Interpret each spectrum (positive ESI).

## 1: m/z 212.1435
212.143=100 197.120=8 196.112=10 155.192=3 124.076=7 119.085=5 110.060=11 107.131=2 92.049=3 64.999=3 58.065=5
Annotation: Tentative composition C15H18N+. Retention time: 18.3 min.
Peaks: 58.065 C3H8N+ | 92.049 C6H6N+ | 119.085 C9H11+ loss of C6H7N | 196.112 C14H14N+ loss of CH4 | 197.120 C14H15N+• | 212.143 precursor

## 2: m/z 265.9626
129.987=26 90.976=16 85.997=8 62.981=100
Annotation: Likely inorganic or metal-containing ion. Retention time: 18.3 min.

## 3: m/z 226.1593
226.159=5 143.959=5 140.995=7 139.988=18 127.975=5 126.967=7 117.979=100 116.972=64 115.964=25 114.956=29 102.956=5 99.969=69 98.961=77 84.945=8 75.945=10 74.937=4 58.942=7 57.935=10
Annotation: Tentative composition C16H20N+. A better scan would help confirm this. Much of the strong signal is not assigned to this ion. Retention time: 18.5 min.

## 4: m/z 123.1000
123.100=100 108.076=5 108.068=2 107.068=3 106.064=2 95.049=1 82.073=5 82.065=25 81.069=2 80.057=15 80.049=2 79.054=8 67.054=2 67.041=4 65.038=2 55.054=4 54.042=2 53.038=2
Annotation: Unknown. Retention time: 18.4 min.

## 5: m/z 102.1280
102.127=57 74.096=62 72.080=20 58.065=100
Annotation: Likely Triethylamine, CCN(CC)CC (C6H15N, [M+H]+). Retention time: 18.2 min.
Peaks: 58.065 C3H8N+ loss of C3H8 | 72.080 C4H10N+ loss of C2H6 | 74.096 C4H12N+ loss of C2H4 | 102.127 precursor
Candidates for C6H15N [M+H]+, with the chance of each: Triethylamine, CCN(CC)CC: 0.81 | not listed: 0.19

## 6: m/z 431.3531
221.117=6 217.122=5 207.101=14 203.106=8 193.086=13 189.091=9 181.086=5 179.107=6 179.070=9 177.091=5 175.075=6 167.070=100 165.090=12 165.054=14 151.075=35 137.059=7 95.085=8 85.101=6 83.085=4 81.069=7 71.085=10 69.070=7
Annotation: Ion C28H47O3+, likely [M+H]+ of C28H46O3; structure open. Retention time: 18.3 min.
Peaks: 69.070 C5H9+ | 71.085 C5H11+ | 81.069 C6H9+ | 83.085 C6H11+ | 85.101 C6H13+ | 95.085 C7H11+ | 137.059 C8H9O2+ | 151.075 C9H11O2+ | 165.054 C9H9O3+ | 165.090 C10H13O2+ | 167.070 C9H11O3+ | 175.075 C11H11O2+ | 177.091 C11H13O2+ | 179.070 C10H11O3+ | 179.107 C11H15O2+ | 181.086 C10H13O3+ | 189.091 C12H13O2+ | 193.086 C11H13O3+ | 203.106 C13H15O2+ | 207.101 C12H15O3+ | 217.122 C14H17O2+ | 221.117 C13H17O3+
Candidates for C28H46O3 [M+H]+, with the chance of each: CC(=CCC1=C(O)C(C)=C(C)C(=O)C1=O)CCCC(C)CCCC(C)CCCC(C)C: 0.25 | CC1=C(C)C2=C(CCC(C)(CCCC(C)CCCC(C)CCCC(C)C)O2)C(=O)C1=O: 0.19 | 2-hexadecyl-2,7,8-trimethyl-3,4-dihydrochromene-5,6-dione, CCCCCCCCCCCCCCCCC1(C)CCC2=C(O1)C(C)=C(C)C(=O)C2=O: 0.03 | not listed: 0.53

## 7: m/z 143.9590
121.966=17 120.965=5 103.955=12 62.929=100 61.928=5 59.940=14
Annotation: Likely inorganic or metal-containing ion. Retention time: 18.5 min.

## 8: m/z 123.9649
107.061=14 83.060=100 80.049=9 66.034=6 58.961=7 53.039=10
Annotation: Unassigned. Retention time: 18.5 min.

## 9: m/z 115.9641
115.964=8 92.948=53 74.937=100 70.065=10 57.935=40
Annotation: Reads as nickel adduct ion (NiC2H4NO+). Retention time: 18.5 min.

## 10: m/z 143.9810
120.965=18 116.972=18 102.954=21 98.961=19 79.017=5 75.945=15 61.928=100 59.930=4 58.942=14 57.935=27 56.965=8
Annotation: Likely inorganic or metal-containing ion. Retention time: 18.5 min.

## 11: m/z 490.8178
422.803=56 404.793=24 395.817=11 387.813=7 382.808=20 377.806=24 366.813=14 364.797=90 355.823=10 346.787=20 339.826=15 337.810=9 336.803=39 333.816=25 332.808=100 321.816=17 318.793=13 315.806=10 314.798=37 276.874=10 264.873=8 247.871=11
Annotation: Likely inorganic or metal-containing ion. Retention time: 18.5 min.

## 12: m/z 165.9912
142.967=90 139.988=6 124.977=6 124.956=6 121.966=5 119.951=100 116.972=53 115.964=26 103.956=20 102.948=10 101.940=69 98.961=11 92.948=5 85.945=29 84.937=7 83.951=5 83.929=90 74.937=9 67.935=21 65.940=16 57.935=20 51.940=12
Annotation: Likely inorganic or metal-containing ion. Retention time: 18.5 min.

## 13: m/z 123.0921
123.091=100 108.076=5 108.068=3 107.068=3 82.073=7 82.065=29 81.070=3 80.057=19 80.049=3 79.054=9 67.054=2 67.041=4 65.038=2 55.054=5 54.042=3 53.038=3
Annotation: Low-mass fragments fit 82.065 C5H8N+, 81.070 C6H9+, 80.049 C5H6N+, 79.054 C6H7+, 67.054 C5H7+, 65.038 C5H5+, 55.054 C4H7+, 53.038 C4H5+. Retention time: 18.4 min.

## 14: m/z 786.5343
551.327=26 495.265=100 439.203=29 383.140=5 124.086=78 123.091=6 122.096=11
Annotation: Low-mass fragments fit 124.086 C6H10N3+, 123.091 C7H11N2+, 122.096 C8H12N+. Retention time: 17.9 min.

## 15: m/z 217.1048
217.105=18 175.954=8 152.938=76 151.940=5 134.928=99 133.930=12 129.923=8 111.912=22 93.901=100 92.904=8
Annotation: Likely inorganic or metal-containing ion. Retention time: 18.5 min.

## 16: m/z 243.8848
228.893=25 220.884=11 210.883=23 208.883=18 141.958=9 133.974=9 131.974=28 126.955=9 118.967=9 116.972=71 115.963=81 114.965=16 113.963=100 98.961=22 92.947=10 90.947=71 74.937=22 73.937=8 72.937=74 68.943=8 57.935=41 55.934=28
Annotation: Likely inorganic or metal-containing ion. Retention time: 18.5 min.

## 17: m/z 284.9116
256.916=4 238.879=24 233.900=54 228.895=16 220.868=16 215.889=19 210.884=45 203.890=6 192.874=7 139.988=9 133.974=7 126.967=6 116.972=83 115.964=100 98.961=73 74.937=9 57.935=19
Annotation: Likely inorganic or metal-containing ion. Retention time: 18.2 min.

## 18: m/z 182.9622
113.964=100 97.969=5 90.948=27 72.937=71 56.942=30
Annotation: Likely inorganic or metal-containing ion. Retention time: 18.5 min.

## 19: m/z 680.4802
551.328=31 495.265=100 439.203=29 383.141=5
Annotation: [M+NH4]+ of C42H63O4P; a weak lead is Tris(2,4-di-tert-butylphenyl)phosphate, CC(C)(C)c1ccc(OP(=O)(Oc2ccc(C(C)(C)C)cc2C(C)(C)C)Oc2ccc(C(C)(C)C)cc2C(C)(C)C)c(C(C)(C)C)c1 or something close to it. Retention time: 17.9 min.
Peaks: 383.141 C22H24O4P+ | 439.203 C26H32O4P+ | 495.265 C30H40O4P+ | 551.328 C34H48O4P+
Candidates for C42H63O4P [M+NH4]+, with the chance of each: Tris(2,4-di-tert-butylphenyl)phosphate, CC(C)(C)c1ccc(OP(=O)(Oc2ccc(C(C)(C)C)cc2C(C)(C)C)Oc2ccc(C(C)(C)C)cc2C(C)(C)C)c(C(C)(C)C)c1: 0.46 | tris(3,5-ditert-butylphenyl) phosphate, CC(C)(C)c1cc(OP(=O)(Oc2cc(C(C)(C)C)cc(C(C)(C)C)c2)Oc2cc(C(C)(C)C)cc(C(C)(C)C)c2)cc(C(C)(C)C)c1: 0.03 | not listed: 0.51

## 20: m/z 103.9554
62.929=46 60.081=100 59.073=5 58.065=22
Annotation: Unknown. Retention time: 18.2 min.

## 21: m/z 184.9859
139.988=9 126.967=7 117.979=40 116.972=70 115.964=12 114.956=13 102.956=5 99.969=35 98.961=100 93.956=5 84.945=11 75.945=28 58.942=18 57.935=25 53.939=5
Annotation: Likely inorganic or metal-containing ion. Retention time: 18.5 min.

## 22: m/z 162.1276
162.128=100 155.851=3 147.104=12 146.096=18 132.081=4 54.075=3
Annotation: Ion C11H16N+, likely [M+H]+ of C11H15N; structure open. Retention time: 18.2 min.
Peaks: 132.081 C9H10N+ loss of C2H6 | 146.096 C10H12N+ loss of CH4 | 147.104 C10H13N+• | 162.128 precursor
Candidates for C11H15N [M+H]+, with the chance of each: N,N-dimethyl-4-prop-1-en-2-ylaniline, C=C(C)c1ccc(N(C)C)cc1: 0.09 | 3-ethenyl-N,N,5-trimethylaniline, C=Cc1cc(C)cc(N(C)C)c1: 0.05 | 2,5-dimethyl-5,6,7,8-tetrahydroquinoline, Cc1ccc2c(n1)CCCC2C: 0.03 | not listed: 0.83

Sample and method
Sample origin: Piper nigrum
Study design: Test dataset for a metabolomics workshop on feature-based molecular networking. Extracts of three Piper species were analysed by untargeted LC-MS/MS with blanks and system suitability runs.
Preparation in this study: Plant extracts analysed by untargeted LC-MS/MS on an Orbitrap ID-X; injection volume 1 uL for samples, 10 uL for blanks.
Method: Orbitrap ID-X, LC-MS/MS
Title: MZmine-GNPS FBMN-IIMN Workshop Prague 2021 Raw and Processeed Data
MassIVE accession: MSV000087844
